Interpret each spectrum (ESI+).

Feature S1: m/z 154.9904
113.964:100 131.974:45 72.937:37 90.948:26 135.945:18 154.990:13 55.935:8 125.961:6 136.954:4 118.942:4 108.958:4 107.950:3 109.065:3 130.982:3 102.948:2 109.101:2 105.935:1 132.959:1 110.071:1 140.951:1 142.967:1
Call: Reads as inorganic or metal-containing ion. It comes off at 0.9 min.

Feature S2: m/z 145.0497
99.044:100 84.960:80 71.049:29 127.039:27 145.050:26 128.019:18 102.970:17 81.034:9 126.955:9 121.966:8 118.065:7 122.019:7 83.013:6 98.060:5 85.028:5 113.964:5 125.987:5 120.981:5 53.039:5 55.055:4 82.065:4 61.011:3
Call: Tentative composition C6H9O4+. It comes off at 1.0 min.
Peak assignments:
  53.039 C4H5+ loss of C2H4O4
  55.055 C4H7+ loss of C2H2O4
  71.049 C4H7O+ loss of C2H2O3
  81.034 C5H5O+ loss of CH2O2 + H2O
  83.013 C4H3O2+ loss of C2H6O2
  85.028 C4H5O2+ loss of C2H4O2
  99.044 C5H7O2+ loss of CH2O2
  127.039 C6H7O3+ loss of H2O
  145.050 C6H9O4+ precursor

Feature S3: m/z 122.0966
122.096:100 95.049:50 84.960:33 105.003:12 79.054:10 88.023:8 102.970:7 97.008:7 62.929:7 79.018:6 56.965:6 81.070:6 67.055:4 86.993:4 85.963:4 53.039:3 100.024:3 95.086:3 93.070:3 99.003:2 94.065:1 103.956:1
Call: Tentative composition C8H12N+. The call may need more than this one scan. It comes off at 1.3 min.

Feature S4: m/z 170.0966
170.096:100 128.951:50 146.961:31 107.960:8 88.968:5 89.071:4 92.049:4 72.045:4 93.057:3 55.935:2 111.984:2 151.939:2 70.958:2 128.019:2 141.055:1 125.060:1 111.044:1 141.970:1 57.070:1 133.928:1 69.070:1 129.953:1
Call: Tentative composition C12H12N+. It comes off at 1.1 min.

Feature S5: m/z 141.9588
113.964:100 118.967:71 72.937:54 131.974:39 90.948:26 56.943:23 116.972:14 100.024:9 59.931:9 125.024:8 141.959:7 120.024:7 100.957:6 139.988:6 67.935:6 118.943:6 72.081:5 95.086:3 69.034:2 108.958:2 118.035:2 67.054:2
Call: Reads as inorganic or metal-containing ion. It comes off at 1.2 min.

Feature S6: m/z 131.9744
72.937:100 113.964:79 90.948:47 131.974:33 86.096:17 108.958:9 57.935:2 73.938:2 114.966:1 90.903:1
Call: Reads as inorganic or metal-containing ion. It comes off at 1.2 min.

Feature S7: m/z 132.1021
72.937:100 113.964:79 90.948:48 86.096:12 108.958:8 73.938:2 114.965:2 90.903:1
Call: C6H14NO2+; most likely C6H13NO2 as [M+H]+. No structure assigned. Some main peaks are unassigned, so the spectrum may be mixed. It comes off at 1.5 min.

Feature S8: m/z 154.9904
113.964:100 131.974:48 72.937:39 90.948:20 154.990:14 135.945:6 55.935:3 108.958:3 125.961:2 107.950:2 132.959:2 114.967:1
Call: Reads as inorganic or metal-containing ion. It comes off at 1.4 min.

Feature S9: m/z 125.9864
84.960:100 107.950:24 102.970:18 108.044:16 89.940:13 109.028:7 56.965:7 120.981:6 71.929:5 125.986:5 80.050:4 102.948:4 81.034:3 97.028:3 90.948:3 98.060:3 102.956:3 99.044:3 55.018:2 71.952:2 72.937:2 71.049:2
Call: Reads as inorganic or metal-containing ion. It comes off at 1.4 min.

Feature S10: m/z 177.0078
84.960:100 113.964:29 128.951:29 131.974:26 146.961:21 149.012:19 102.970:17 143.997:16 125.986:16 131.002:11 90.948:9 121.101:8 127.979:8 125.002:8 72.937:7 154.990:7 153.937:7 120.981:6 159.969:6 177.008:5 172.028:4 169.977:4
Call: Reads as inorganic or metal-containing ion. It comes off at 0.7 min.

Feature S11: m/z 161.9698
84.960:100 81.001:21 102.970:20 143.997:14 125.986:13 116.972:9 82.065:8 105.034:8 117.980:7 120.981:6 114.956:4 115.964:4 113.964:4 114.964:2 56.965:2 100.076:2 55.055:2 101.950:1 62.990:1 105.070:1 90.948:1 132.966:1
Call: Reads as inorganic or metal-containing ion. It comes off at 1.4 min.

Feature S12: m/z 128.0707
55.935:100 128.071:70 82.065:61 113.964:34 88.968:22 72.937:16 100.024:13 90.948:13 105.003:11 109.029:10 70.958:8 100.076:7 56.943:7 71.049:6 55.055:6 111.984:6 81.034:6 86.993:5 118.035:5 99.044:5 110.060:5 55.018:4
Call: Ion formula C6H10NO2+; adduct and structure open. It comes off at 0.8 min.

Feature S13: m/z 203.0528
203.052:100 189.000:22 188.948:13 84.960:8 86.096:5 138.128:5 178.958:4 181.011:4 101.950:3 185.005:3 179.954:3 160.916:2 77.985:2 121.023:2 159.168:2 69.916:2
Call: No confident formula. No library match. It comes off at 0.7 min.

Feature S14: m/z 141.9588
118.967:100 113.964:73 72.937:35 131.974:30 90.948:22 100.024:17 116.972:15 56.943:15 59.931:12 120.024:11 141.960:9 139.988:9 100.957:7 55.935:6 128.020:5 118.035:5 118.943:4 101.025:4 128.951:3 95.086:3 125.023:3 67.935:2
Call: Reads as inorganic or metal-containing ion. It comes off at 0.8 min.

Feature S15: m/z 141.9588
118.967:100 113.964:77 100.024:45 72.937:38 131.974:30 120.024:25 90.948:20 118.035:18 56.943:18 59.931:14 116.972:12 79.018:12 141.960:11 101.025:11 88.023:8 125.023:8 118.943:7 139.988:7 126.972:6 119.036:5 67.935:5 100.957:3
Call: Reads as inorganic or metal-containing ion. It comes off at 1.7 min.

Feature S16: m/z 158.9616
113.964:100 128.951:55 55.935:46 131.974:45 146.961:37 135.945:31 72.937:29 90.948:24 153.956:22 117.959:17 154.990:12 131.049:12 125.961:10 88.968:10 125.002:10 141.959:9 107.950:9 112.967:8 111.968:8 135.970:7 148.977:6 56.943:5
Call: Reads as inorganic or metal-containing ion. It comes off at 1.4 min.

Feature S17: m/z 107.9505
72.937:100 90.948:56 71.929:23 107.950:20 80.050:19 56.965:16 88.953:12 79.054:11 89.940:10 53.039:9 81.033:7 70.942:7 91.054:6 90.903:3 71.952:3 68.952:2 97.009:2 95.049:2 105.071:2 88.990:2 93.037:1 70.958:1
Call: Reads as inorganic or metal-containing ion. It comes off at 0.9 min.

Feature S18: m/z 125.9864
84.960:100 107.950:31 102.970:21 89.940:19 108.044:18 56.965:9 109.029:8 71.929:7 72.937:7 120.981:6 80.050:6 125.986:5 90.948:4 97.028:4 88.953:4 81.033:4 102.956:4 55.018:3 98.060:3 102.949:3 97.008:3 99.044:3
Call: Reads as inorganic or metal-containing ion. It comes off at 0.9 min.

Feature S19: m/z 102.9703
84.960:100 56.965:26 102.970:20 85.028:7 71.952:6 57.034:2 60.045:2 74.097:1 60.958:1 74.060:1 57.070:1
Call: Precursor loses H2O to 84.960, CH2O2 to 56.965. No confident formula. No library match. It comes off at 0.9 min.

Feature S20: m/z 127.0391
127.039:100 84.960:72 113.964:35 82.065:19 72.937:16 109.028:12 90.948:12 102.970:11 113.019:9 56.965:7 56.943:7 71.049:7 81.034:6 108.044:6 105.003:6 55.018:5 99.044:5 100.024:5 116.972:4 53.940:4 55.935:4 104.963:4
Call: Tentative composition C6H7O3+. A better scan would help confirm this. Some main peaks are unassigned, so the spectrum may be mixed. It comes off at 0.8 min.

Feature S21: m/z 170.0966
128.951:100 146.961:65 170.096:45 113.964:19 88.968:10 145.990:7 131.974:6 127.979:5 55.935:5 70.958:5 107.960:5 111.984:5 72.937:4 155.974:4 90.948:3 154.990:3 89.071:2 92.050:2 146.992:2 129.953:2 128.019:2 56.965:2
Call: Tentative composition C12H12N+. Some main peaks are unassigned, so the spectrum may be mixed. It comes off at 0.8 min.

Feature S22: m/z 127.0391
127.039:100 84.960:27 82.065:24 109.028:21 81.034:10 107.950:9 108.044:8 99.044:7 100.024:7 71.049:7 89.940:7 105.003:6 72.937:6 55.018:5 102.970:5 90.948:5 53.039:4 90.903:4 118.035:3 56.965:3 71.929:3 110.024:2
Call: Tentative composition C6H7O3+. It comes off at 1.2 min.

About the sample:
MS platform: Q Exactive
Study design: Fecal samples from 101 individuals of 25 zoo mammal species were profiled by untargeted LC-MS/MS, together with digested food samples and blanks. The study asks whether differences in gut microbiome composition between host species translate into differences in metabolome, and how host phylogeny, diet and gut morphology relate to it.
Run type: blank
Method: LC-MS/MS, Q Exactive, DDA
Title: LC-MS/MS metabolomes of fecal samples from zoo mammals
